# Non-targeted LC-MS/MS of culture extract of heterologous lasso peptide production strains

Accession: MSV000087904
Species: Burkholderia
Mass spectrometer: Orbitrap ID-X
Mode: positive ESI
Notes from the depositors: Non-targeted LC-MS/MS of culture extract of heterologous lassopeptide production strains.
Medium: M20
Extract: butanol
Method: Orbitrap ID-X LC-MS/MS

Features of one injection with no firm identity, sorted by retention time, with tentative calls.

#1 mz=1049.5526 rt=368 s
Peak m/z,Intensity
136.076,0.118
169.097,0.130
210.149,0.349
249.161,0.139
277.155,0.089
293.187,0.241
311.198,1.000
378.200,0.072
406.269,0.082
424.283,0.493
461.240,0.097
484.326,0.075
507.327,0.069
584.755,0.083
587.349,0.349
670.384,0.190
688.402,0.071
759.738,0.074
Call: By mass alone: 169.097 C8H13N2O2+, 136.076 C8H10NO+.

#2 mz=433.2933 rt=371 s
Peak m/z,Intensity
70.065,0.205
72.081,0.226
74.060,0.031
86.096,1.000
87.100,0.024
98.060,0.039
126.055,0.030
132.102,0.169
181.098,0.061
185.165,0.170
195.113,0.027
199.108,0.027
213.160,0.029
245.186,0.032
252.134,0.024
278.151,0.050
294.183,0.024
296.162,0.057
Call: By mass alone: 132.102 C6H14NO2+, 86.096 C5H12N+, 72.081 C4H10N+, 70.065 C4H8N+. Often a marker: 86.096 (leucine or isoleucine immonium), 70.065 (proline immonium); isomers are possible.

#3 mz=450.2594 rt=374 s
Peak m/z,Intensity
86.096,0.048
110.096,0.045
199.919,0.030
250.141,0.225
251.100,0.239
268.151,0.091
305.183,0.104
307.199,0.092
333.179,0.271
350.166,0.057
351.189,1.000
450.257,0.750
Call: Best ion formula, uncertain: C21H37N3NaO6+.
Annotated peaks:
- 450.257 = C21H37N3NaO6+ (precursor)
- 351.189 = C16H28N2NaO5+ loss of C5H9NO
- 333.179 = C16H26N2NaO4+ loss of C5H11NO2
- 307.199 = C15H28N2NaO3+ loss of C6H9NO3
- 305.183 = C15H26N2NaO3+ loss of C6H11NO3
- 251.100 = C10H16N2NaO4+ loss of C11H21NO2
- 250.141 = C12H21NNaO3+
- 110.096 = C7H12N+
- 86.096 = C5H12N+

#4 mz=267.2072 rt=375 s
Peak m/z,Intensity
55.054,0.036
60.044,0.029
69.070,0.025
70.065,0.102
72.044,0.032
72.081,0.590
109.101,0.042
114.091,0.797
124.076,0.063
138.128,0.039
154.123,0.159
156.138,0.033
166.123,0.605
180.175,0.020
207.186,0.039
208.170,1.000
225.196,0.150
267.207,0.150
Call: Ion C15H27N2O2+, likely [M+H]+ of C15H26N2O2; structure open.
Annotated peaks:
- 267.207 = C15H27N2O2+ (precursor)
- 225.196 = C13H25N2O+ loss of C2H2O
- 208.170 = C13H22NO+ loss of C2H5NO
- 166.123 = C10H16NO+ loss of C5H11NO
- 154.123 = C9H16NO+ loss of C6H11NO
- 124.076 = C7H10NO+ loss of C8H17NO
- 114.091 = C6H12NO+ loss of C9H15NO
- 109.101 = C8H13+ loss of C7H14N2O2
- 72.081 = C4H10N+ loss of C11H17NO2
- 70.065 = C4H8N+ loss of C11H19NO2

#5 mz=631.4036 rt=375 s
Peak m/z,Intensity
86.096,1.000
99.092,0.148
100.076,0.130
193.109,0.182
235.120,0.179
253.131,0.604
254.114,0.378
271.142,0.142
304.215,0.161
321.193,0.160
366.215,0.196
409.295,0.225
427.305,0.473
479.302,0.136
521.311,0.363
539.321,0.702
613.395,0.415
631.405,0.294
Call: By mass alone: 100.076 C5H10NO+, 99.092 C5H11N2+, 86.096 C5H12N+. Often a marker: 86.096 (leucine or isoleucine immonium); isomers are possible. Ranked ion formulas (unconfirmed): C29H55N6O9+ (score 0.27, explains 94%).

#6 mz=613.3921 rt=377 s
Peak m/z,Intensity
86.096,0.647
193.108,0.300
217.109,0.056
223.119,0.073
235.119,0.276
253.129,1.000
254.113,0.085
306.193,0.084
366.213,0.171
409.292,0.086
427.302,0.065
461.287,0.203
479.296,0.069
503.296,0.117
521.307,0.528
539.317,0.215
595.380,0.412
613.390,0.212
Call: Losses from the precursor: H2O to 595.380. By mass alone: 86.096 C5H12N+. Often a marker: 86.096 (leucine or isoleucine immonium); isomers are possible.

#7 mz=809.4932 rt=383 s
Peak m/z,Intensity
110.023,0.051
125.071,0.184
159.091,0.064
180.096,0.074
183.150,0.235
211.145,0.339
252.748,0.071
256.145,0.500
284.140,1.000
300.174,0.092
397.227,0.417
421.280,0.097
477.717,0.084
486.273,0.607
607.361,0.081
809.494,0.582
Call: By mass alone: 159.091 C10H11N2+, 125.071 C6H9N2O+.

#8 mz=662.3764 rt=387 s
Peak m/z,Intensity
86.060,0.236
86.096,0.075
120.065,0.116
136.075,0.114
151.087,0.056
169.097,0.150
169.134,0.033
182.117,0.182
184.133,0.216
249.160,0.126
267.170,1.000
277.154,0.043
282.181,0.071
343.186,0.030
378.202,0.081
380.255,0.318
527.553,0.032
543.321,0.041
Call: By mass alone: 151.087 C8H11N2O+, 120.065 C4H10NO3+, 86.096 C5H12N+, 86.060 C4H8NO+.

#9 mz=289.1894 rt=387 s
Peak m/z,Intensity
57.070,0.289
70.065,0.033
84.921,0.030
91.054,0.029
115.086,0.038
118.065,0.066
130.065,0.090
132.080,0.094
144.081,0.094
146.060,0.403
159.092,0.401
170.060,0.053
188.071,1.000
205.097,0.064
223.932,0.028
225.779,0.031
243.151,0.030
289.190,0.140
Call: Composition C15H26N2NaO2+; not identified further. This ion alone may not settle the call. Some main peaks are unassigned, so the spectrum may be mixed.

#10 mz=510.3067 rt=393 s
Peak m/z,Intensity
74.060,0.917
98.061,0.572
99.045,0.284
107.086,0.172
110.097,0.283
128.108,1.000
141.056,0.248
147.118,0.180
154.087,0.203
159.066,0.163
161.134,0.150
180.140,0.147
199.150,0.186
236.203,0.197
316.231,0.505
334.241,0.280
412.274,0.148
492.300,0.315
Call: Best ion formula, uncertain: C27H44NO8+. This ion alone may not settle the call.
Annotated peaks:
- 154.087 = C8H12NO2+
- 147.118 = C11H15+
- 141.056 = C7H9O3+
- 128.108 = C7H14NO+
- 110.097 = C7H12N+
- 107.086 = C8H11+
- 99.045 = C5H7O2+
- 98.061 = C5H8NO+
- 74.060 = C3H8NO+

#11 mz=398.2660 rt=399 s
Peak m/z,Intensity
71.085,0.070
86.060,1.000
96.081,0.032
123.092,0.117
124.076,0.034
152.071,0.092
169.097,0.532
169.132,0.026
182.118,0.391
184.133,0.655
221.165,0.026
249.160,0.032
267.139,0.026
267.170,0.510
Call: Best ion formula, uncertain: C23H37NNaO3+. This ion alone may not settle the call.
Annotated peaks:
- 184.133 = C10H18NO2+
- 182.118 = C10H16NO2+
- 152.071 = C8H10NO2+
- 86.060 = C4H8NO+
- 71.085 = C5H11+

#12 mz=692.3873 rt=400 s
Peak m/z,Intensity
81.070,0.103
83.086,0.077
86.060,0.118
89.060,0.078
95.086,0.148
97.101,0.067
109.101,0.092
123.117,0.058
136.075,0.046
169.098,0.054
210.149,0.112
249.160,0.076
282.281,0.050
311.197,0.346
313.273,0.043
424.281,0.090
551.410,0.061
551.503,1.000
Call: By mass alone: 123.117 C9H15+, 109.101 C8H13+, 97.101 C7H13+, 95.086 C7H11+, 89.060 C4H9O2+, 86.060 C4H8NO+, 83.086 C6H11+, 81.070 C6H9+.

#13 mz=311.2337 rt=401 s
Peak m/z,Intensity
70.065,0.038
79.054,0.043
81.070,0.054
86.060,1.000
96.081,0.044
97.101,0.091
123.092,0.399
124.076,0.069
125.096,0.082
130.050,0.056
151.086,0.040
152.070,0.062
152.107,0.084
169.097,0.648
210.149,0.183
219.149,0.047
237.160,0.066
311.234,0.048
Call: Best ion formula, uncertain: C17H31N2O3+.
Annotated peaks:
- 311.234 = C17H31N2O3+ (precursor)
- 237.160 = C13H21N2O2+ loss of C4H10O
- 210.149 = C12H20NO2+ loss of C5H11NO
- 169.097 = C8H13N2O2+ loss of C9H18O
- 152.107 = C9H14NO+ loss of C8H17NO2
- 152.070 = C8H10NO2+ loss of C9H21NO
- 130.050 = C5H8NO3+ loss of C12H23N
- 124.076 = C7H10NO+ loss of C10H21NO2
- 123.092 = C7H11N2+ loss of C10H20O3
- 97.101 = C7H13+
- 96.081 = C6H10N+
- 86.060 = C4H8NO+
- 81.070 = C6H9+
- 79.054 = C6H7+

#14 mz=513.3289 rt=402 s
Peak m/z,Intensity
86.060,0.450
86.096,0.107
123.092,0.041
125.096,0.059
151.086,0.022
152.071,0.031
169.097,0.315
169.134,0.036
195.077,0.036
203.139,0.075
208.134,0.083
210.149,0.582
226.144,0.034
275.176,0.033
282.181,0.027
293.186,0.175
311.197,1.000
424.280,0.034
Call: Best ion formula, uncertain: C25H45N4O7+.
Annotated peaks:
- 311.197 = C16H27N2O4+
- 293.186 = C16H25N2O3+
- 210.149 = C12H20NO2+
- 208.134 = C12H18NO2+
- 203.139 = C9H19N2O3+
- 169.097 = C8H13N2O2+
- 125.096 = C8H13O+
- 123.092 = C7H11N2+
- 86.096 = C5H12N+
- 86.060 = C4H8NO+

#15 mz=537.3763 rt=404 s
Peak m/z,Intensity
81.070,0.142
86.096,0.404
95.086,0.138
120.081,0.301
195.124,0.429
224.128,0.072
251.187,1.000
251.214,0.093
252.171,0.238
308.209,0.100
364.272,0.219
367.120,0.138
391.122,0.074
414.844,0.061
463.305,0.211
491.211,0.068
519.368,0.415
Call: By mass alone: 120.081 C8H10N+, 95.086 C7H11+, 86.096 C5H12N+, 81.070 C6H9+. Often a marker: 120.081 (phenylalanine immonium), 86.096 (leucine or isoleucine immonium); isomers are possible.

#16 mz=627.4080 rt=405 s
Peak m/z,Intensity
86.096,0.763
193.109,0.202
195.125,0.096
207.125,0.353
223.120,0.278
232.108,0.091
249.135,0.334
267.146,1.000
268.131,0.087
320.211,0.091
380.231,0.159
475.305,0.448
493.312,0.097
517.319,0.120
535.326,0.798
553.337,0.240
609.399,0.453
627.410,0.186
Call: Losses from the precursor: H2O to 609.399. By mass alone: 86.096 C5H12N+. Often a marker: 86.096 (leucine or isoleucine immonium); isomers are possible.

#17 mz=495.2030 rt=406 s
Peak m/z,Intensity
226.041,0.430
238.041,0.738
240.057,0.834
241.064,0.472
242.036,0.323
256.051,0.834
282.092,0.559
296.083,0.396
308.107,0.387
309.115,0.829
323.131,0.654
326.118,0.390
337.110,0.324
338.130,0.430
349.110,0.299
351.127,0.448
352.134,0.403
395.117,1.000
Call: Ranked ion formulas (unconfirmed): C29H27N4O4+ (score 0.09, explains 100%).

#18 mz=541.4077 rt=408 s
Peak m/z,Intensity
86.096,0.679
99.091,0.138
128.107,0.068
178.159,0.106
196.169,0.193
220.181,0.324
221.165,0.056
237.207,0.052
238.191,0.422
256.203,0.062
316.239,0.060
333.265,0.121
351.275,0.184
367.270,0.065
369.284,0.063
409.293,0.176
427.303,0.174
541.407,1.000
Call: By mass alone: 99.091 C5H11N2+, 86.096 C5H12N+. Often a marker: 86.096 (leucine or isoleucine immonium); isomers are possible.

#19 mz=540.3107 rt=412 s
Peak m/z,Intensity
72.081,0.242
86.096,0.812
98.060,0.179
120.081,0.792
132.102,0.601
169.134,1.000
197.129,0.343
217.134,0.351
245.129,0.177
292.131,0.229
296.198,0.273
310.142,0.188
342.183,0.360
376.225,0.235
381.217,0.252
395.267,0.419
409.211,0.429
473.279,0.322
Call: By mass alone: 169.134 C9H17N2O+, 132.102 C6H14NO2+, 120.081 C8H10N+, 98.060 C5H8NO+, 86.096 C5H12N+, 72.081 C4H10N+. Often a marker: 120.081 (phenylalanine immonium), 86.096 (leucine or isoleucine immonium); isomers are possible.

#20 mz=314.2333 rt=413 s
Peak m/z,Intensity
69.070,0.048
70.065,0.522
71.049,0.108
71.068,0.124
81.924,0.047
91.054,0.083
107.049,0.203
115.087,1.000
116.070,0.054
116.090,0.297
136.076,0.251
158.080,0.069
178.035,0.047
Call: Composition C17H32NO4+; not identified further. This ion alone may not settle the call. Some main peaks are unassigned, so the spectrum may be mixed.

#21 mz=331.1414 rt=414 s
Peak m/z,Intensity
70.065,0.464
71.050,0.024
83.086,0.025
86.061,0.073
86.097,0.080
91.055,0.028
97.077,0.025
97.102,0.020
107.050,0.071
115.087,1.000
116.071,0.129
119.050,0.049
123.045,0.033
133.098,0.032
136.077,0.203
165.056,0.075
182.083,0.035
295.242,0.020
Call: By mass alone: 116.071 C5H10NO2+, 115.087 C5H11N2O+, 107.050 C7H7O+, 86.097 C5H12N+, 86.061 C4H8NO+, 70.065 C4H8N+. Often a marker: 70.065 (proline immonium); isomers are possible.

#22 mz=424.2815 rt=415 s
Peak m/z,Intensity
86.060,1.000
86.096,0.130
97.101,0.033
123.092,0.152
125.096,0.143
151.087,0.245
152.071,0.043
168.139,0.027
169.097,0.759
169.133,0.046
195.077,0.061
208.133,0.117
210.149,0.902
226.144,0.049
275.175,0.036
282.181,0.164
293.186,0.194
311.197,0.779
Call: Best ion formula, uncertain: C22H38N3O5+.
Annotated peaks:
- 311.197 = C16H27N2O4+ loss of C6H11NO
- 293.186 = C16H25N2O3+ loss of C6H13NO2
- 282.181 = C14H24N3O3+ loss of C8H14O2
- 226.144 = C12H20NO3+ loss of C10H18N2O2
- 210.149 = C12H20NO2+
- 208.133 = C12H18NO2+
- 195.077 = C9H11N2O3+
- 169.133 = C9H17N2O+
- 169.097 = C8H13N2O2+
- 152.071 = C8H10NO2+
- 151.087 = C8H11N2O+
- 125.096 = C8H13O+
- 123.092 = C7H11N2+
- 86.096 = C5H12N+
- 86.060 = C4H8NO+

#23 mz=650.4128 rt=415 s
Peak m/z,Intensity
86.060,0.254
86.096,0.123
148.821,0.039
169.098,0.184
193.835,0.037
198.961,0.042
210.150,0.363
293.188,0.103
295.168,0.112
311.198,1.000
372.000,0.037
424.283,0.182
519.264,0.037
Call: By mass alone: 86.096 C5H12N+, 86.060 C4H8NO+.

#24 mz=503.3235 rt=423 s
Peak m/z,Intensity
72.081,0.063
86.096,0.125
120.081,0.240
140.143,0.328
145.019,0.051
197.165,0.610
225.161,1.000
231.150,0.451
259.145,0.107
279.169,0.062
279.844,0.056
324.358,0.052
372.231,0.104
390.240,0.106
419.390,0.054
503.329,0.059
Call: Best ion formula, uncertain: C27H43N4O5+.
Annotated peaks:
- 503.329 = C27H43N4O5+ (precursor)
- 279.169 = C15H23N2O3+
- 259.145 = C15H19N2O2+
- 231.150 = C14H19N2O+
- 225.161 = C12H21N2O2+
- 197.165 = C11H21N2O+
- 140.143 = C9H18N+
- 120.081 = C8H10N+
- 86.096 = C5H12N+
- 72.081 = C4H10N+

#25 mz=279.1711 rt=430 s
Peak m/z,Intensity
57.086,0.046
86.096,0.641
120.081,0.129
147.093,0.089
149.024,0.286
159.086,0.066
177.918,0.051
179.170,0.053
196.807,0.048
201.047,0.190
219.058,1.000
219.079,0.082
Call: Composition C15H23N2O3+; not identified further. This scan alone may not settle the call.
